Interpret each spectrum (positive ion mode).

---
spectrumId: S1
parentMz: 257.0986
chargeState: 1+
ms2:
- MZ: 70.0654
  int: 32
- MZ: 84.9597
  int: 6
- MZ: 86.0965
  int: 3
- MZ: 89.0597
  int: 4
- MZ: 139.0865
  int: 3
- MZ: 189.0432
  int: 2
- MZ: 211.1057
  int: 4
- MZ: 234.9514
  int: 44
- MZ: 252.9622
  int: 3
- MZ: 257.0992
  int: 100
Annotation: Low-mass fragments fit 89.0597 C4H9O2+. Elutes at 78 s.

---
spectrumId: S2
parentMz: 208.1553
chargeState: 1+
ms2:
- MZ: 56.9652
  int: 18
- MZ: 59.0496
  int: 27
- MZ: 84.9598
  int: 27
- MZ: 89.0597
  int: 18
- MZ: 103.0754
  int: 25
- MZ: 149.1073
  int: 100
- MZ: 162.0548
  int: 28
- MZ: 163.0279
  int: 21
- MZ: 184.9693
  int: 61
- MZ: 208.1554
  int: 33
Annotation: Tentative composition C10H18N5+. This scan alone may not settle the call. Much of the strong signal is not assigned to this ion. Elutes at 74 s.

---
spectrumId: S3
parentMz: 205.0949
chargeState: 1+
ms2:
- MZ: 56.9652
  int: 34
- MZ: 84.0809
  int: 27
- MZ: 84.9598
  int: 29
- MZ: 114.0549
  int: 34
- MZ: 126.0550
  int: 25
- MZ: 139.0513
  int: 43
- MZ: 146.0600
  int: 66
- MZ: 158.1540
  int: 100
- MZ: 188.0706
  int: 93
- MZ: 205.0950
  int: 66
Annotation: Low-mass fragments fit 126.0550 C6H8NO2+, 114.0549 C5H8NO2+, 84.0809 C5H10N+. Elutes at 73 s.

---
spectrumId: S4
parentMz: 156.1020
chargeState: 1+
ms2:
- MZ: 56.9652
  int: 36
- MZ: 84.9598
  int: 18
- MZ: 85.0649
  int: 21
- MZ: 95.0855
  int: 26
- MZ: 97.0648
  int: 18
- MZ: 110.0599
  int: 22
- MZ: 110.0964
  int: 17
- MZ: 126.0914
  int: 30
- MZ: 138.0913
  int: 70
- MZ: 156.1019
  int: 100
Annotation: Likely formula C8H13NO2 ([M+H]+, ion C8H14NO2+). (p = 0.73). Elutes at 77 s.
Peaks:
- 156.1019 = precursor
- 138.0913 = C8H12NO+
- 126.0914 = C7H12NO+
- 110.0964 = C7H12N+
- 110.0599 = C6H8NO+
- 97.0648 = C6H9O+
- 95.0855 = C7H11+
- 85.0649 = C5H9O+

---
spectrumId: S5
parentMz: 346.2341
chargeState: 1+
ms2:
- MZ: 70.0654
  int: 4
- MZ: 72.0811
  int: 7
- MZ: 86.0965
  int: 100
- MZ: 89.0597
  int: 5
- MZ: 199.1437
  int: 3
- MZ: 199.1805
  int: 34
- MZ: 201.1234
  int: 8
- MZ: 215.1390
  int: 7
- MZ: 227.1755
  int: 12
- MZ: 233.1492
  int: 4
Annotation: Tentatively Leu-Leu-Thr, CC(C)CC(N)C(=O)NC(CC(C)C)C(=O)NC(C(=O)O)C(C)O or a related isomer (C16H31N3O5, [M+H]+). Likely class: Polypeptides. (p = 0.50). Elutes at 84 s.
Peaks:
- 233.1492 = C10H21N2O4+
- 227.1755 = C12H23N2O2+
- 215.1390 = C10H19N2O3+
- 201.1234 = C9H17N2O3+
- 199.1805 = C11H23N2O+
- 89.0597 = C4H9O2+
- 86.0965 = C5H12N+
- 72.0811 = C4H10N+

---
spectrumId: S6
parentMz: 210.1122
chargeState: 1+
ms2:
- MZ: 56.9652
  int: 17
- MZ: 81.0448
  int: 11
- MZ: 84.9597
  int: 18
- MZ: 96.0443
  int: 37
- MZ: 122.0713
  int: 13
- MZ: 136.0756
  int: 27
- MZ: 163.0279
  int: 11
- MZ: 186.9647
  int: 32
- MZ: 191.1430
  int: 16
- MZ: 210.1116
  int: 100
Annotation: Likely formula C11H15NO3 ([M+H]+, ion C11H16NO3+). (p = 0.90). Elutes at 78 s.
Peaks:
- 210.1116 = precursor
- 136.0756 = C8H10NO+
- 96.0443 = C5H6NO+

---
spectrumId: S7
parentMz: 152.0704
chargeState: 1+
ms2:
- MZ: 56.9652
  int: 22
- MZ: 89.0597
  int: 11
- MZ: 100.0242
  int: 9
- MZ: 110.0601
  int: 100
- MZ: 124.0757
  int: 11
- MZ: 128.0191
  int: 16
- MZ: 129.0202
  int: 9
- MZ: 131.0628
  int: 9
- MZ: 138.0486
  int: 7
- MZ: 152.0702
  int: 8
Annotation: Likely formula C8H9NO2 ([M+H]+, ion C8H10NO2+). (p = 0.88). Elutes at 76 s.
Candidates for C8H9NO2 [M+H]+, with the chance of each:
- Acetaminophen, CC(=O)Nc1ccc(O)cc1 0.07
- 3-Acetamidophenol, CC(=O)Nc1cccc(O)c1 0.05
- none of these 0.88
Peaks:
- 152.0702 = precursor
- 124.0757 = C7H10NO+
- 110.0601 = C6H8NO+

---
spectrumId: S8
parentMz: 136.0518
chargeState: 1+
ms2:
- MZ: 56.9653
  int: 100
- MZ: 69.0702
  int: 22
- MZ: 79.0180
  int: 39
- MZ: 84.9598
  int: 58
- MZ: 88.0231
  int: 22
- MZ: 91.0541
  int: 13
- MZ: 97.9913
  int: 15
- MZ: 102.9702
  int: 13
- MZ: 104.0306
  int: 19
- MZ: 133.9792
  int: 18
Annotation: Low-mass fragments fit 91.0541 C7H7+, 79.0180 C5H3O+, 69.0702 C5H9+. Elutes at 80 s.

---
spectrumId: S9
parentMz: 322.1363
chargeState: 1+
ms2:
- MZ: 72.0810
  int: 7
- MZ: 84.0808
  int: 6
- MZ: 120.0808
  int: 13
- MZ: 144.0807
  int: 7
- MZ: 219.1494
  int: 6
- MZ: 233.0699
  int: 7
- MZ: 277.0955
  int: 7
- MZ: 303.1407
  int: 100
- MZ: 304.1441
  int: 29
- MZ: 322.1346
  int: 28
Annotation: Formula candidates: C16H21FN3OS+, score 0.21. Low-mass fragments fit 144.0807 C10H10N+, 120.0808 C8H10N+, 84.0808 C5H10N+, 72.0810 C4H10N+. Elutes at 74 s.

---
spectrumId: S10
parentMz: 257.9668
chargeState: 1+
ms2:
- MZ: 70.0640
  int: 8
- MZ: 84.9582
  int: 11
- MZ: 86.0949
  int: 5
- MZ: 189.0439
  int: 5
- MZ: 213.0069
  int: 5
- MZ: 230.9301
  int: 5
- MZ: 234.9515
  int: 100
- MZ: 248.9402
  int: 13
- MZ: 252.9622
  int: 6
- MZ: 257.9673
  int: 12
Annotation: Likely inorganic or metal-containing ion. (p = 0.80). Elutes at 75 s.

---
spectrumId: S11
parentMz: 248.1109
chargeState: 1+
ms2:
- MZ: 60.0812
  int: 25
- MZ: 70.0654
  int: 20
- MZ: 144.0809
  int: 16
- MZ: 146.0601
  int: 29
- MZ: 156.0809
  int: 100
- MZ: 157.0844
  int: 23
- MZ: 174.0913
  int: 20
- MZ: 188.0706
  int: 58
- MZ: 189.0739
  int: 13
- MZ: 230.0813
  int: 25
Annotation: Tentative composition C13H15N2O3+. What was isolated is the M+1 isotope of that ion. (p = 0.77). Elutes at 81 s.

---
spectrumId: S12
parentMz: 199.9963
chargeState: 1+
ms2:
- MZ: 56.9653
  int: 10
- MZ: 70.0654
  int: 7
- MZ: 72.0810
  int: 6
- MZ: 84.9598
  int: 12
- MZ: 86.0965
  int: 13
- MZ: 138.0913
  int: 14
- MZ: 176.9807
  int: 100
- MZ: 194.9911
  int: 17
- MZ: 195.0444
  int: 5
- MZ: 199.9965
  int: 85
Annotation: Likely iron adduct ion: FeC2H9N4O2Na+. (p = 0.93). Elutes at 82 s.

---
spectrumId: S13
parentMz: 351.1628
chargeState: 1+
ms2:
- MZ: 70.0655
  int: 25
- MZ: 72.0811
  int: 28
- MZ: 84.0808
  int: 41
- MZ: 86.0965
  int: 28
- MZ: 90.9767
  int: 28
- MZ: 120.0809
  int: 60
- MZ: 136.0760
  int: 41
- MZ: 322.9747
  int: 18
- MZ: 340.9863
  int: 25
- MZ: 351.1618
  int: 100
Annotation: Low-mass fragments fit 136.0760 C8H10NO+, 120.0809 C8H10N+, 86.0965 C5H12N+, 84.0808 C5H10N+, 72.0811 C4H10N+, 70.0655 C4H8N+. Elutes at 73 s.

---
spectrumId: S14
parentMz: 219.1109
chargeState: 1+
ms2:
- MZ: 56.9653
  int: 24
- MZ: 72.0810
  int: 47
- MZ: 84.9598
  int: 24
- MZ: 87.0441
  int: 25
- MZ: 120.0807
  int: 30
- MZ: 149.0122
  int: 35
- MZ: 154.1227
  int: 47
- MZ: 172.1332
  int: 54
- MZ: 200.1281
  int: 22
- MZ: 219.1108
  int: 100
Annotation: Low-mass fragments fit 154.1227 C9H16NO+, 120.0807 C8H10N+, 87.0441 C4H7O2+, 72.0810 C4H10N+. Elutes at 72 s.

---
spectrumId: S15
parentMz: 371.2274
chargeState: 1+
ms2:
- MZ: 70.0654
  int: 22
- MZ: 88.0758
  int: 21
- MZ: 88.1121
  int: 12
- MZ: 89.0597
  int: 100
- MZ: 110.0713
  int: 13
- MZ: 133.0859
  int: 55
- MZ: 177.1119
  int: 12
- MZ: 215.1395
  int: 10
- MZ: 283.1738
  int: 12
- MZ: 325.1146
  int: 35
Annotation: Low-mass fragments fit 133.0859 C6H13O3+, 110.0713 C5H8N3+, 89.0597 C4H9O2+, 88.1121 C5H14N+, 88.0758 C4H10NO+, 70.0654 C4H8N+. Elutes at 83 s.

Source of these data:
Organism: Homo sapiens
Instrument: Q Exactive
Study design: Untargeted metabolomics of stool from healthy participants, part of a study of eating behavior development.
Material: stool
Extract: ethanol-water (9:1)
Method: C18 RP-UHPLC, Q Exactive, positive mode
Clinical group: healthy
Data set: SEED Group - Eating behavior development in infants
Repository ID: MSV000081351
